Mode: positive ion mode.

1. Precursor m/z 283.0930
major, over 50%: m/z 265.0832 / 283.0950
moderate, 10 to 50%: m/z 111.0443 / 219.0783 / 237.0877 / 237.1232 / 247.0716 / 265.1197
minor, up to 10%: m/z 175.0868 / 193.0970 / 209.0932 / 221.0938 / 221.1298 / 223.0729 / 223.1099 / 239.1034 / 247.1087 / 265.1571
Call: Likely formula C12H14N2O6 ([M+H]+, ion C12H15N2O6+). RT = 0.9 min

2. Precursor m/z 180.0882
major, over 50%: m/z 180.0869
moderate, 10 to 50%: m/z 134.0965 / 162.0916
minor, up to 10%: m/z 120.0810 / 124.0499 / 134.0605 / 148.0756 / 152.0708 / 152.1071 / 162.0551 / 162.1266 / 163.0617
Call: Ion formula probably C7H10N5O+. This scan alone may not settle the call. RT = 1.5 min

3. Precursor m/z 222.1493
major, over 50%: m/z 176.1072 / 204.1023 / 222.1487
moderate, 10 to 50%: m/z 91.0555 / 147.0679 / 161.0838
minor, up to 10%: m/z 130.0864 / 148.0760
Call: Composition C13H20NO2+; not identified further. RT = 2.5 min

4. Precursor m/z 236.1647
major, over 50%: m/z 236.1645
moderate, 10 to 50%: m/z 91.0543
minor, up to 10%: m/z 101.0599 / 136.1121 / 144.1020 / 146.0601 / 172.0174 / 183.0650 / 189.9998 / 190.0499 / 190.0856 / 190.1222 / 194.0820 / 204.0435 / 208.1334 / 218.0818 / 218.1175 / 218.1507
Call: Likely formula C14H21NO2 ([M+H]+, ion C14H22NO2+). RT = 3.0 min.
Ranked candidates for C14H21NO2 [M+H]+: 5-(1-phenylpropan-2-ylamino)pentanoic acid, CC(Cc1ccccc1)NCCCCC(=O)O, p=18%; 3-methyl-2-(1-phenylpropan-2-ylamino)butanoic acid, CC(Cc1ccccc1)NC(C(=O)O)C(C)C, p=4%; other, p=78%
Fragment ions: 91.0543: C7H7+ loss of C7H15NO2; 101.0599: C5H9O2+ loss of C9H13N; 136.1121: C9H14N+ loss of C5H8O2; 144.1020: C7H14NO2+ loss of C7H8; 190.1222: C12H16NO+ loss of C2H6O; 208.1334: C12H18NO2+ loss of C2H4; 236.1645: C14H22NO2+ precursor

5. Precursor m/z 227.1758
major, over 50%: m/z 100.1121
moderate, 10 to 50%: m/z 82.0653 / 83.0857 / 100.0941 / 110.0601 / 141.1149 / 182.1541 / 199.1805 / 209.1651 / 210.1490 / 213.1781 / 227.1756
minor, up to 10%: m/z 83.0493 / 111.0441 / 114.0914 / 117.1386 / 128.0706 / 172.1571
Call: Tentatively 1,8-diazacyclotetradecane-2,7-dione, O=C1CCCCC(=O)NCCCCCCN1 (C12H22N2O2, [M+H]+). RT = 4.7 min.
Ranked candidates for C12H22N2O2 [M+H]+: 1,8-diazacyclotetradecane-2,7-dione, O=C1CCCCC(=O)NCCCCCCN1, p=56%; other, p=44%
Fragment ions: 82.0653: C5H8N+ loss of C7H15NO2; 83.0493: C5H7O+ loss of C7H16N2O; 83.0857: C6H11+ loss of C6H12N2O2; 100.1121: C6H14N+ loss of C6H9NO2; 110.0601: C6H8NO+ loss of C6H15NO; 111.0441: C6H7O2+ loss of C6H16N2; 114.0914: C6H12NO+ loss of C6H11NO; 117.1386: C6H17N2+ loss of C6H6O2; 128.0706: C6H10NO2+ loss of C6H13N; 182.1541: C11H20NO+ loss of CH3NO; 199.1805: C11H23N2O+ loss of CO; 209.1651: C12H21N2O+ loss of H2O; 210.1490: C12H20NO2+ loss of NH3; 227.1756: C12H23N2O2+ precursor

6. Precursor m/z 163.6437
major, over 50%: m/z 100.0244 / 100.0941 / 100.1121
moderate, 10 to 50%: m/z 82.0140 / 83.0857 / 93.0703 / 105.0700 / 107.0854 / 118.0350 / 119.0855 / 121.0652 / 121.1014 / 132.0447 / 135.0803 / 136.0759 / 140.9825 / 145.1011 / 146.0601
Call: Unassigned. RT = 4.7 min

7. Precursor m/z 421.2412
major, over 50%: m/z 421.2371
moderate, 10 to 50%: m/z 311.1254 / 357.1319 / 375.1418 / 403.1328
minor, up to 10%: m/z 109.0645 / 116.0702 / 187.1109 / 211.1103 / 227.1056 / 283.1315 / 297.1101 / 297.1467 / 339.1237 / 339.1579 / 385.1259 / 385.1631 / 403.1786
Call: By mass alone: 109.0645 C7H9O+. RT = 4.8 min

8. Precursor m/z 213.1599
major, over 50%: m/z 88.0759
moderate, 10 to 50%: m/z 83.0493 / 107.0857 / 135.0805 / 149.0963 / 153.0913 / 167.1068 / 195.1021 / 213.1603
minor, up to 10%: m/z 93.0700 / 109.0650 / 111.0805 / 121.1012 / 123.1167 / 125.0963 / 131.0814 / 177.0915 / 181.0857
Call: Likely formula C11H20N2O2 ([M+H]+, ion C11H21N2O2+). RT = 5.5 min.
Fragment ions: 83.0493: C5H7O+ loss of C6H14N2O; 88.0759: C4H10NO+ loss of C7H11NO; 93.0700: C7H9+ loss of C4H12N2O2; 107.0857: C8H11+ loss of C3H10N2O2; 109.0650: C7H9O+ loss of C4H12N2O; 111.0805: C7H11O+ loss of C4H10N2O; 121.1012: C9H13+ loss of C2H8N2O2; 123.1167: C9H15+ loss of C2H6N2O2; 125.0963: C8H13O+ loss of C3H8N2O; 131.0814: C5H11N2O2+ loss of C6H10; 135.0805: C9H11O+ loss of C2H10N2O; 149.0963: C10H13O+ loss of CH8N2O; 153.0913: C9H13O2+ loss of C2H8N2; 167.1068: C10H15O2+ loss of CH6N2; 213.1603: C11H21N2O2+ precursor

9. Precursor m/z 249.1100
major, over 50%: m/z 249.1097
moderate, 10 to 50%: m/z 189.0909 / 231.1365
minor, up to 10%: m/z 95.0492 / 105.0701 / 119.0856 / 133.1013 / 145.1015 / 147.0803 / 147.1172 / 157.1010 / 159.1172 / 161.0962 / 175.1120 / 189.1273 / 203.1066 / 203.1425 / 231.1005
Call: Ion formula probably C12H18NaO4+. This spectrum alone may not be enough to confirm it. RT = 5.9 min.
Fragment ions: 95.0492: C6H7O+ loss of C6H11NaO3; 105.0701: C8H9+ loss of C4H9NaO4; 119.0856: C9H11+ loss of C3H7NaO4; 133.1013: C10H13+ loss of C2H5NaO4; 145.1015: C11H13+ loss of CH5NaO4; 147.0803: C10H11O+ loss of C2H7NaO3; 147.1172: C11H15+ loss of CH3NaO4; 157.1010: C12H13+ loss of H5NaO4; 161.0962: C11H13O+ loss of CH5NaO3; 175.1120: C12H15O+ loss of H3NaO3; 189.0909: C12H13O2+ loss of H5NaO2; 249.1097: C12H18NaO4+ precursor

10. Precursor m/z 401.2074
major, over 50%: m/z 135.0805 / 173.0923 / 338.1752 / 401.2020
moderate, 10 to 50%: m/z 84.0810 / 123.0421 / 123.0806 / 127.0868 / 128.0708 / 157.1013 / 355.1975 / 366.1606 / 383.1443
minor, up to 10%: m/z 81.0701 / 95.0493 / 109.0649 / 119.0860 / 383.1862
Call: Formula candidates: C22H29N2O5+ (score 0.53, explains 80%). The first would be C22H28N2O5 as [M+H]+. Assuming C22H29N2O5+: peaks explained: 338.1752 C21H24NO3+, 173.0923 C7H13N2O3+, 157.1013 C12H13+, 135.0805 C9H11O+, 128.0708 C6H10NO2+, 127.0868 C6H11N2O+, 119.0860 C9H11+, 109.0649 C7H9O+, 95.0493 C6H7O+, 84.0810 C5H10N+, 81.0701 C6H9+. RT = 6.5 min

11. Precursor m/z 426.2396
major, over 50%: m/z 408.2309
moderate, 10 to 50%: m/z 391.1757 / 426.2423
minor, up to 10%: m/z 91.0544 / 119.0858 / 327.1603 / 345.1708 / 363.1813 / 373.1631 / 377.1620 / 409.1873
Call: Formula candidates: C22H37NO5P+ (score 0.79, explains 68%). The first would be C22H36NO5P as [M+H]+. RT = 6.7 min

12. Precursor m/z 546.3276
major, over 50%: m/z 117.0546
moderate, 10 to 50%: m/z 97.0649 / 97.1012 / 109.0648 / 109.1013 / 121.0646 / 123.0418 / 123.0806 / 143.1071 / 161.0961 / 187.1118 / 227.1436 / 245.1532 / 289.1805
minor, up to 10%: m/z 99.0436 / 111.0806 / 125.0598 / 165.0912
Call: Likely formula C27H44O10 ([M+NH4]+, ion C27H48NO10+). This scan alone may not settle the call. RT = 9.3 min.
Fragment ions: 97.0649: C6H9O+; 97.1012: C7H13+; 99.0436: C5H7O2+; 109.0648: C7H9O+; 109.1013: C8H13+; 111.0806: C7H11O+; 117.0546: C5H9O3+; 121.0646: C8H9O+; 125.0598: C7H9O2+; 143.1071: C8H15O2+; 161.0961: C11H13O+; 165.0912: C10H13O2+; 187.1118: C13H15O+; 227.1436: C16H19O+; 245.1532: C16H21O2+; 289.1805: C18H25O3+

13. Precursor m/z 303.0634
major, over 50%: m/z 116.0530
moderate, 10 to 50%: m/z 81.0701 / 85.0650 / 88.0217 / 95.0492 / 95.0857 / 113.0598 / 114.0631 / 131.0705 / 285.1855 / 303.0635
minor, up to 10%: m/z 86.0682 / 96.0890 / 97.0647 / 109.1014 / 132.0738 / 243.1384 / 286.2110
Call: Likely formula C10H20N2OS3 ([M+Na]+, ion C10H20N2NaOS3+). Another ion of the same compound would help confirm this. RT = 9.9 min.
Fragment ions: 81.0701: C6H9+; 85.0650: C5H9O+; 88.0217: C3H6NS+; 95.0492: C6H7O+; 95.0857: C7H11+; 97.0647: C6H9O+; 109.1014: C8H13+ loss of C2H7N2NaOS3; 116.0530: C5H10NS+ loss of C5H10NNaOS2; 303.0635: C10H20N2NaOS3+ precursor

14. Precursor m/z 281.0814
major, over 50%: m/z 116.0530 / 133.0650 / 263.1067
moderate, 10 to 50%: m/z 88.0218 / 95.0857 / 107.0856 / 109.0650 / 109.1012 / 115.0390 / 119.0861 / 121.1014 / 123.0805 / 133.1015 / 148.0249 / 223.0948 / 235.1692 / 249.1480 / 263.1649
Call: Likely formula C10H20N2OS3 ([M+H]+, ion C10H21N2OS3+). This scan alone may not settle the call. RT = 9.9 min.
Ranked candidates for C10H20N2OS3 [M+H]+: S-(diethylcarbamothioylsulfanyl) N,N-diethylcarbamothioate, CCN(CC)C(=O)SSC(=S)N(CC)CC, p=22%; other, p=78%
Fragment ions: 88.0218: C3H6NS+ loss of C7H15NOS2; 95.0857: C7H11+ loss of C3H10N2OS3; 107.0856: C8H11+ loss of C2H10N2OS3; 109.0650: C7H9O+ loss of C3H12N2S3; 109.1012: C8H13+ loss of C2H8N2OS3; 116.0530: C5H10NS+ loss of C5H11NOS2; 119.0861: C9H11+ loss of CH10N2OS3; 121.1014: C9H13+ loss of CH8N2OS3; 133.0650: C9H9O+ loss of CH12N2S3; 133.1015: C10H13+ loss of H8N2OS3; 148.0249: C5H10NS2+ loss of C5H11NOS

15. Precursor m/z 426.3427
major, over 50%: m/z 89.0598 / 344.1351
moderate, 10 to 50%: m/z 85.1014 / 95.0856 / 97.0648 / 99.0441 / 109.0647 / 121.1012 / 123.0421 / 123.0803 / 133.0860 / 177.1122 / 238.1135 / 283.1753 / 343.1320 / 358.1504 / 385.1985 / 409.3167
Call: Losses from the precursor: NH3 to 409.3167. By mass alone: 133.0860 C6H13O3+, 121.1012 C9H13+, 109.0647 C7H9O+, 99.0441 C5H7O2+, 97.0648 C6H9O+, 95.0856 C7H11+, 89.0598 C4H9O2+, 85.1014 C6H13+. RT = 10.0 min

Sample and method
Source given for the study: environmental samples
MS platform: Q Exactive
Sample metadata: material: seawater dissolved organic matter extract; setting: dark incubation experiment; extract: PPL solid-phase extraction, methanol eluate
Project: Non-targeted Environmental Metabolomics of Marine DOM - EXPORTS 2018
